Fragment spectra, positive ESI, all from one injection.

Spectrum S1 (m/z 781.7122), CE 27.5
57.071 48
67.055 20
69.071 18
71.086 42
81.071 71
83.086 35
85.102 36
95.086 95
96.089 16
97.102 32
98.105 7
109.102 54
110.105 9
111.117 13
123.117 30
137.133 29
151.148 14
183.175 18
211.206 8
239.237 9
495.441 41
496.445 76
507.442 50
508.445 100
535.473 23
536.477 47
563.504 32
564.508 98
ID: Ion formula C48H94NO6+; adduct and structure open. What was isolated is the M+1 isotope of that ion. Retention time: 20.0 min.

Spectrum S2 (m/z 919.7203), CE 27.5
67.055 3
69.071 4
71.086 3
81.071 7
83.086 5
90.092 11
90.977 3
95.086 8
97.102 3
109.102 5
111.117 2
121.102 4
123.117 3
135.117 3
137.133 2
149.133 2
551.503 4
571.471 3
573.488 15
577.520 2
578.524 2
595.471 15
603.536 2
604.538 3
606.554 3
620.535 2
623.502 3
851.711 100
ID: Tentative composition C57H100KO6+. Another ion of the same compound would help confirm this. Retention time: 20.0 min.

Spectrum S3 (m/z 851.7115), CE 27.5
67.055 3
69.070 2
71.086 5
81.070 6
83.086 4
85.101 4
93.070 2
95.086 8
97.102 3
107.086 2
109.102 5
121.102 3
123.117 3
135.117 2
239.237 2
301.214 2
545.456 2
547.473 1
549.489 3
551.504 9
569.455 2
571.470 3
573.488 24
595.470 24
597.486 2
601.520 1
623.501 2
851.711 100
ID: Likely formula C53H96O6 ([M+Na]+, ion C53H96NaO6+). Likely class: Glycerolipids. Retention time: 20.1 min.

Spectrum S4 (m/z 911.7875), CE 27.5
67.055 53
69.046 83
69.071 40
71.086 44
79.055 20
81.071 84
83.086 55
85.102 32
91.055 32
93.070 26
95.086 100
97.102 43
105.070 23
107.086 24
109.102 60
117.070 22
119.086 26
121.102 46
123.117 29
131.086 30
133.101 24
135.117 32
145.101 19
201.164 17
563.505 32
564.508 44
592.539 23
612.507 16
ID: Tentative composition C58H104NO6+. Retention time: 20.1 min.

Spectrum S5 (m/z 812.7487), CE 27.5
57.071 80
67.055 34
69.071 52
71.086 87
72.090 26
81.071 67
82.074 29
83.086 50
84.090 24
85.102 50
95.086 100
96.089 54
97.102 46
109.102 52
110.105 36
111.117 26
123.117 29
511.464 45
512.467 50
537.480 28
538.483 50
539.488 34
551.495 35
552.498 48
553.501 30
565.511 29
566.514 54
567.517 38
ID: Low-mass fragments fit 109.102 C8H13+, 95.086 C7H11+, 85.102 C6H13+, 83.086 C6H11+, 81.071 C6H9+, 71.086 C5H11+, 69.071 C5H9+, 57.071 C4H9+. Retention time: 20.1 min.

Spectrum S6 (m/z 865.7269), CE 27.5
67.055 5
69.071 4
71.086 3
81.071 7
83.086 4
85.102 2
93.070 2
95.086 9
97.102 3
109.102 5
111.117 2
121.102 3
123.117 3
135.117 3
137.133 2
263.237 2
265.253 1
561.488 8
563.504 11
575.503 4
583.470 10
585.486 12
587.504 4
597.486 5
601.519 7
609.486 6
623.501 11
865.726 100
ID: Likely formula C54H98O6 ([M+Na]+, ion C54H98NaO6+). Likely class: Glycerolipids. This scan alone may not settle the call. Retention time: 20.2 min.

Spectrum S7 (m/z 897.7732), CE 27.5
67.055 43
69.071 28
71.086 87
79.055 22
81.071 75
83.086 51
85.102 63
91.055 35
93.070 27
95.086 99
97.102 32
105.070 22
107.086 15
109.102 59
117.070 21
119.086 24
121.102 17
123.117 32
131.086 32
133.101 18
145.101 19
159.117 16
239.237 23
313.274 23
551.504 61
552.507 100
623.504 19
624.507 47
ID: Ion formula C57H102NO6+; adduct and structure open. What was isolated is the M+1 isotope of that ion. Retention time: 20.2 min.

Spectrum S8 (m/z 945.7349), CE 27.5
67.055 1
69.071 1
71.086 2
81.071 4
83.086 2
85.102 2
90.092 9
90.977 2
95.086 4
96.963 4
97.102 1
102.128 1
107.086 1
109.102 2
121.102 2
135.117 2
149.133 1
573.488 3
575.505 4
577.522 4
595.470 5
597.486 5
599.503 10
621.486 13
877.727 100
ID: Ion formula C59H102KO6+; adduct and structure open. Another ion of the same compound would help confirm this. Retention time: 20.2 min.

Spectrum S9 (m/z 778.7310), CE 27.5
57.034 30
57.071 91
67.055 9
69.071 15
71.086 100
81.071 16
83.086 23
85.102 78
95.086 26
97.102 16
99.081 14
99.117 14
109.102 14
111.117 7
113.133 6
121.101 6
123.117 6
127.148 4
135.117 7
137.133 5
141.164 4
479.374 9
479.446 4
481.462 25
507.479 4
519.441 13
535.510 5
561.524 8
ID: Tentative composition C49H96NO5+. Retention time: 20.2 min.

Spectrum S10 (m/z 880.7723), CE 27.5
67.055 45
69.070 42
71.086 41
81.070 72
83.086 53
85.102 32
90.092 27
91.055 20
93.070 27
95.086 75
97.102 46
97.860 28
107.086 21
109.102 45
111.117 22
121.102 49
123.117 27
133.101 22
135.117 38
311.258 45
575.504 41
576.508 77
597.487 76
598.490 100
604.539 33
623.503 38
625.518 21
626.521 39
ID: Low-mass fragments fit 109.102 C8H13+, 97.102 C7H13+, 95.086 C7H11+, 83.086 C6H11+, 81.070 C6H9+, 71.086 C5H11+, 69.070 C5H9+, 67.055 C5H7+. The spectrum may be mixed. Retention time: 20.2 min.

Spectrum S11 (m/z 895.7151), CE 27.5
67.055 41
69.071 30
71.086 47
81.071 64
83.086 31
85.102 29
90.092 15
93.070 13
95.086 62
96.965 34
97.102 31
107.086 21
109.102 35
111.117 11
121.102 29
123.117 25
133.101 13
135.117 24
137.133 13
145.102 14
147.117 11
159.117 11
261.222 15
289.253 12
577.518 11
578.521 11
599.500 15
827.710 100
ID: Tentative composition C55H100KO6+. Another ion of the same compound would help confirm this. Retention time: 20.3 min.

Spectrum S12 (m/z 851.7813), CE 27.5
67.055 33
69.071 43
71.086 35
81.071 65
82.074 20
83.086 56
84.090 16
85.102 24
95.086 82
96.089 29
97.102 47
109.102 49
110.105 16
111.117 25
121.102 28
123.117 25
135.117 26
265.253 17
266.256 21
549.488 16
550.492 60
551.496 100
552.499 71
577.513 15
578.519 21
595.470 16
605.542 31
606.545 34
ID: Ion formula C52H103N2O6+; adduct and structure open. Another ion of the same compound would help confirm this. The spectrum may be mixed. Retention time: 20.3 min.

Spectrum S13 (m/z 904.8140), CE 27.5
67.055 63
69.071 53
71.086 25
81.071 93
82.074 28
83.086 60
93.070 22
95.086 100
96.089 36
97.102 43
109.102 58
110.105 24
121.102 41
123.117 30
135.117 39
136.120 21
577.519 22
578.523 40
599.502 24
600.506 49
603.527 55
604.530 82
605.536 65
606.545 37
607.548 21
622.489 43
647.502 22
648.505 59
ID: Low-mass fragments fit 109.102 C8H13+, 97.102 C7H13+, 95.086 C7H11+, 83.086 C6H11+, 81.071 C6H9+, 71.086 C5H11+, 69.071 C5H9+, 67.055 C5H7+. The spectrum may be mixed. Retention time: 20.3 min.

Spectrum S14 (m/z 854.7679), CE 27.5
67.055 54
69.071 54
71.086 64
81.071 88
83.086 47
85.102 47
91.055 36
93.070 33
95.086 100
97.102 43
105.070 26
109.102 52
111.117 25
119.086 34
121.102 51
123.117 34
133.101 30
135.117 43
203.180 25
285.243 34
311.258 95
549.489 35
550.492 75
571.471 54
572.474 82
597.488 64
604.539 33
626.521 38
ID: Low-mass fragments fit 109.102 C8H13+, 95.086 C7H11+, 85.102 C6H13+, 83.086 C6H11+, 81.071 C6H9+, 71.086 C5H11+, 69.071 C5H9+, 67.055 C5H7+. Retention time: 20.3 min.

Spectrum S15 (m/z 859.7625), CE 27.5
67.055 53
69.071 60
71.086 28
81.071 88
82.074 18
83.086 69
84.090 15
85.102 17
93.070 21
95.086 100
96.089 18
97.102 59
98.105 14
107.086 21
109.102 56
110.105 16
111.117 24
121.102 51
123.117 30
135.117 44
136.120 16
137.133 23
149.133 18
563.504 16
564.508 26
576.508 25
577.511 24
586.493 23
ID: Tentative composition C54H100NO6+. What was isolated is the M+1 isotope of that ion. Retention time: 20.4 min.

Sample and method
Sample origin: Homo sapiens
Acquired on: Thermo Q Exactive Orbitrap
Study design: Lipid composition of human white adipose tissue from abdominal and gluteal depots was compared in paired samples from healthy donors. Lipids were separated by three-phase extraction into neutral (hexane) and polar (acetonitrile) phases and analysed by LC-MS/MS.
This injection: extract: hexane phase (neutral lipids); clinical group: healthy; material: adipose tissue; sample source: Abdominal WAT; extraction phase: HEX
Data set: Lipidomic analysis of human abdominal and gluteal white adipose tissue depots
